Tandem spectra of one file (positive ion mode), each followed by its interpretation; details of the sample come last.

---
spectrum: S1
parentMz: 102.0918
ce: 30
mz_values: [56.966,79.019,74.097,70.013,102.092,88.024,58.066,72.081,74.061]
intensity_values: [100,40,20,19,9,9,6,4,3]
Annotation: Tentative composition C5H12NO+. This ion alone may not settle the call. Much of the strong signal is not assigned to this ion. The spectrum may be mixed. RT 7.1 min.

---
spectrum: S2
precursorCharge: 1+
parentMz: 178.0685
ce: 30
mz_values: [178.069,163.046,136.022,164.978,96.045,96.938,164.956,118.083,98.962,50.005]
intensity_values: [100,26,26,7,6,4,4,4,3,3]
ion: ["precursor","C9H9NS+•","C7H6NS+",null,null,null,null,null,null,null]
Annotation: Ion formula C10H12NS+; adduct and structure open. This scan alone may not settle the call. Confidence 0.97. RT 7.1 min.

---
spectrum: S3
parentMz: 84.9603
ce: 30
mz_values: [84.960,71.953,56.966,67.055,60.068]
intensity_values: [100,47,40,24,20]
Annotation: Likely inorganic or metal-containing ion. Confidence 0.80. RT 7.1 min.

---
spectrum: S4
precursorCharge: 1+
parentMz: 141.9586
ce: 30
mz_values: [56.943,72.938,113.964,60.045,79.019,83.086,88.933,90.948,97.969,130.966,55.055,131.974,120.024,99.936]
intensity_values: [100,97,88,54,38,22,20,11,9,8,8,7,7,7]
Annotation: Likely inorganic or metal-containing ion. Confidence 0.80. RT 7.1 min.

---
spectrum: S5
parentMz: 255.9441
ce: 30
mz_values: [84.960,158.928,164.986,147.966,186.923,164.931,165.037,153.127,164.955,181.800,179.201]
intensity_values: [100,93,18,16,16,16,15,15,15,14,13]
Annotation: Likely inorganic or metal-containing ion. This scan alone may not settle the call. Confidence 0.78. RT 7.1 min.

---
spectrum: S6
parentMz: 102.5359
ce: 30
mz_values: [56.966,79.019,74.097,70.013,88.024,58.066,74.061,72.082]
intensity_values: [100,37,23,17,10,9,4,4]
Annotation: Unassigned. The spectrum may be mixed. RT 7.1 min.

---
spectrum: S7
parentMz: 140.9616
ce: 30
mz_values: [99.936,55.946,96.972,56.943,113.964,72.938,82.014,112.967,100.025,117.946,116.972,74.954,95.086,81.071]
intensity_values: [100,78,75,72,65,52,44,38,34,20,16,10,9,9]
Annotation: Likely inorganic or metal-containing ion. Confidence 0.80. RT 7.2 min.

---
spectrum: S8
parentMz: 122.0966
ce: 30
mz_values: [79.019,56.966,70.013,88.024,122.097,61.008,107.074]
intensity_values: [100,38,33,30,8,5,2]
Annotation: Tentative composition C8H12N+. This spectrum alone may not be enough to confirm it. Much of the strong signal is not assigned to this ion. RT 7.2 min.

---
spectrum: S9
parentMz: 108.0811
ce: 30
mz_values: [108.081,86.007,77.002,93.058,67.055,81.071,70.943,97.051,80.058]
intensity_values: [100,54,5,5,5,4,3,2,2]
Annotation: Tentative composition C7H10N+. This spectrum alone may not be enough to confirm it. RT 7.1 min.

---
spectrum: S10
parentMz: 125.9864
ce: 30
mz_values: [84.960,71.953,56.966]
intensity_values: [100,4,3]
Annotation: Likely inorganic or metal-containing ion. Confidence 0.65. RT 7.1 min.

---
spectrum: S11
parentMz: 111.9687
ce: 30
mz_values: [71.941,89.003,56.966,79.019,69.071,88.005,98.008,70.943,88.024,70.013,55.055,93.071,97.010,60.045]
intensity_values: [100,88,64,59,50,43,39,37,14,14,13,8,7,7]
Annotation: Unassigned. The spectrum may be mixed. RT 7.1 min.

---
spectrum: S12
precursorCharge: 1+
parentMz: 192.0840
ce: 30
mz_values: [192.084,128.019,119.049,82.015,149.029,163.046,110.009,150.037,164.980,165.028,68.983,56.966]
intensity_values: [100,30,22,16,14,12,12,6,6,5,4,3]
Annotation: Tentative composition C11H14NS+. This spectrum alone may not be enough to confirm it. RT 7.2 min.

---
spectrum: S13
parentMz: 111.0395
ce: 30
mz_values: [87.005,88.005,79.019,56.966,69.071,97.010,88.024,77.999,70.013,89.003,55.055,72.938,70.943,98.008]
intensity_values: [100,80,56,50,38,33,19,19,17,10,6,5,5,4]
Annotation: Not annotated. The spectrum may be mixed. RT 7.1 min.

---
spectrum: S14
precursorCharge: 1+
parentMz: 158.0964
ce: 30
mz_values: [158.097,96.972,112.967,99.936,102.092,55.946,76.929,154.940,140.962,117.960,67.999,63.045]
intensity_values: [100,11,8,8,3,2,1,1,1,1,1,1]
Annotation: Ion formula C11H12N+; adduct and structure open. Possibly formed in the source. RT 7.1 min.

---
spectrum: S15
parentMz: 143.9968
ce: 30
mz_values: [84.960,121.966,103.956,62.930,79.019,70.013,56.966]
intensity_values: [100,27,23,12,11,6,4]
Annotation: Likely inorganic or metal-containing ion. Confidence 0.80. RT 7.1 min.

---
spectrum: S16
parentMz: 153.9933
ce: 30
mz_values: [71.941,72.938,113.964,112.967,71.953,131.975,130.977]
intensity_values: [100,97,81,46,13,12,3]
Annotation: Likely inorganic or metal-containing ion. Confidence 0.80. RT 7.1 min.

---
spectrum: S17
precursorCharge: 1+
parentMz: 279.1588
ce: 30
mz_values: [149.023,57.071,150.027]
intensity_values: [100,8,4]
ion: ["C8H5O3+","C4H9+",null]
Annotation: [M+H]+ of C16H22O4; a weak lead is Dibutyl phthalate, CCCCOC(=O)c1ccccc1C(=O)OCCCC or something close to it. Likely class: Benzene and substituted derivatives. Confidence 0.68. RT 7.1 min.
Structure candidates for C16H22O4 [M+H]+, most likely first: Dibutyl phthalate, CCCCOC(=O)c1ccccc1C(=O)OCCCC: 68%; Diisobutyl phthalate, CC(C)COC(=O)c1ccccc1C(=O)OCC(C)C: 9%; something else: 23%

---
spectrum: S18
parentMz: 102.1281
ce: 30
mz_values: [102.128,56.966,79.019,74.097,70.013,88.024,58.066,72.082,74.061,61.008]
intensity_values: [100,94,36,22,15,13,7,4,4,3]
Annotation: Tentative composition C6H16N+. This spectrum alone may not be enough to confirm it. Much of the strong signal is not assigned to this ion. The spectrum may be mixed. RT 7.2 min.

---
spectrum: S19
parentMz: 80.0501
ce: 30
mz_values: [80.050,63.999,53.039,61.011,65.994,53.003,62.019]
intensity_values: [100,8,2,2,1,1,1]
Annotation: Mass differences fit HCN to 53.039. Fragments with one fitting formula: 53.039 C4H5+. RT 7.1 min.

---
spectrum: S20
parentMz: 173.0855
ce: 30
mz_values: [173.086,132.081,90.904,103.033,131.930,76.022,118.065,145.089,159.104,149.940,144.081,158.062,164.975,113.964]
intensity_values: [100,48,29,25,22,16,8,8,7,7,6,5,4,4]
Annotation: Unassigned. RT 7.1 min.

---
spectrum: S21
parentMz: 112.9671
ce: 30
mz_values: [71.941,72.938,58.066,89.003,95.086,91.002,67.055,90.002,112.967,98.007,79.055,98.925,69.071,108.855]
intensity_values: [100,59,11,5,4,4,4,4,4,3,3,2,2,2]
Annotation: Likely inorganic or metal-containing ion. Confidence 0.80. RT 7.1 min.

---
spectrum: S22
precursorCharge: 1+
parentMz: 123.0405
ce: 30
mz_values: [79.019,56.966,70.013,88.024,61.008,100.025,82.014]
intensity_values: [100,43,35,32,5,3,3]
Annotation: Probably not a sample metabolite as such: magnesium adduct ion, MgC4H7N2O+. Confidence 0.75. RT 7.1 min.

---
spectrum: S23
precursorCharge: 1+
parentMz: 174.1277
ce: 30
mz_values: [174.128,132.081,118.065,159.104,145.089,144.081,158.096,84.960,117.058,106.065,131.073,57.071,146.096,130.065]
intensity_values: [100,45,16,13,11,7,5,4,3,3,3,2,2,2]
ion: ["precursor","C9H10N+","C8H8N+","C11H13N+•","C10H11N+•","C10H10N+","C11H12N+",null,null,"C7H8N+",null,"C4H9+",null,null]
Annotation: Likely 2,2,4-Trimethyl-1,2-dihydroquinoline, CC1=CC(C)(C)Nc2ccccc21 (C12H15N, [M+H]+). Confidence 0.88. RT 7.2 min.
Structure candidates for C12H15N [M+H]+, most likely first: 2,2,4-Trimethyl-1,2-dihydroquinoline, CC1=CC(C)(C)Nc2ccccc21: 88%; something else: 12%

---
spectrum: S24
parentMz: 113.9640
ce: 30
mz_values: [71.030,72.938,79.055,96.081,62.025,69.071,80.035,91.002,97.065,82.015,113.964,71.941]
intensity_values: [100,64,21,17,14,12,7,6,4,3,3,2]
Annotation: Unknown. RT 7.1 min.

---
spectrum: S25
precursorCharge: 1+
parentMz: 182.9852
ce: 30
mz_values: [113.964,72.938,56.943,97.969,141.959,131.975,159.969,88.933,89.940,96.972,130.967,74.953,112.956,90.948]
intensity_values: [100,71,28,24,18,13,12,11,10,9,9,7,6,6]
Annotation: Likely inorganic or metal-containing ion. Confidence 0.80. RT 7.2 min.

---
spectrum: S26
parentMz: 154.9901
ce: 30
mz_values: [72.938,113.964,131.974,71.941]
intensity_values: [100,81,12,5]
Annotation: Likely inorganic or metal-containing ion. Confidence 0.80. RT 7.2 min.

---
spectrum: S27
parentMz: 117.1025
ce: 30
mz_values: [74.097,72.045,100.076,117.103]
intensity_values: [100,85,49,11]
ion: ["C4H12N+","C3H6NO+","C5H10NO+","precursor"]
Annotation: Likely 1,1-diethylurea, CCN(CC)C(N)=O (C5H12N2O, [M+H]+). Confidence 0.75. RT 7.1 min.
Structure candidates for C5H12N2O [M+H]+, most likely first: 1,1-diethylurea, CCN(CC)C(N)=O: 75%; something else: 25%

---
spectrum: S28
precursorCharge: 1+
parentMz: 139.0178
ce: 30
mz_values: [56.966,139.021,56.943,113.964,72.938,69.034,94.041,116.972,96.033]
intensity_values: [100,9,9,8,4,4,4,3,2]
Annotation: Likely inorganic or metal-containing ion. Confidence 0.80. RT 7.1 min.

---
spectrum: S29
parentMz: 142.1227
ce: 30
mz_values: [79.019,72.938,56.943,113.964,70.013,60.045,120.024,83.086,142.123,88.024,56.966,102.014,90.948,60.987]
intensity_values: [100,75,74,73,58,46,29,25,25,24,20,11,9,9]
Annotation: Tentative composition C8H16NO+. Much of the strong signal is not assigned to this ion. The spectrum may be mixed. RT 7.1 min.

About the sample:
Organism or sample type: Homo sapiens
Instrument: Thermo Q Exactive Orbitrap
Treatment: normoxia (control)
Material: cultured cells
Time: 24 h
Method: positive mode, reversed phase
Strain: T24 bladder cancer cell line
This injection: sample source: T24 cells
Study: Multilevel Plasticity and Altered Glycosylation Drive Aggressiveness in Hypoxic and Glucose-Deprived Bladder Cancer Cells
